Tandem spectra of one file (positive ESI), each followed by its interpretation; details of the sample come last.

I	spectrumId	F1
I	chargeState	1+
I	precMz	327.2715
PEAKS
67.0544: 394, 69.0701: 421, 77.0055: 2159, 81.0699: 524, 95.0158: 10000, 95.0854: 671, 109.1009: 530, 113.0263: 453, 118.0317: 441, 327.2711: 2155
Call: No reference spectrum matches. No confident formula. Low-mass fragments fit 109.1009 C8H13+, 95.0854 C7H11+, 81.0699 C6H9+. Elutes at 2.1 min.

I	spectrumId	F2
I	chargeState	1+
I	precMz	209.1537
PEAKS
57.0703: 1110 "C4H9+ (C9H12O2 lost)", 81.0698: 524 "C6H9+ (C7H12O2 lost)", 107.0853: 715 "C8H11+ (C5H10O2 lost)", 135.0799: 593 "C9H11O+ (C4H10O lost)", 149.0594: 884, 150.0663: 1033, 151.1111: 668 "C10H15O+ (C3H6O lost)", 153.0909: 1108 "C9H13O2+ (C4H8 lost)", 191.1425: 811 "C13H19O+ (H2O lost)", 209.1531: 10000 "precursor"
Call: C13H21O2+; most likely C13H20O2 as [M+H]+. No structure assigned. (p = 0.90). Elutes at 2.1 min.

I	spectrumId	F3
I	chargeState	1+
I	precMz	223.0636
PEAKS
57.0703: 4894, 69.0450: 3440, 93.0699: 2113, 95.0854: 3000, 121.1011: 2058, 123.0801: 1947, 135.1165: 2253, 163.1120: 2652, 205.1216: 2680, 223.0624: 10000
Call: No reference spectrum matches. No confident formula. Low-mass fragments fit 95.0854 C7H11+, 93.0699 C7H9+, 69.0450 C3H5N2+, 57.0703 C4H9+. Elutes at 2.1 min.

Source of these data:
Acquired on: Q Exactive
Run type: blank
Method: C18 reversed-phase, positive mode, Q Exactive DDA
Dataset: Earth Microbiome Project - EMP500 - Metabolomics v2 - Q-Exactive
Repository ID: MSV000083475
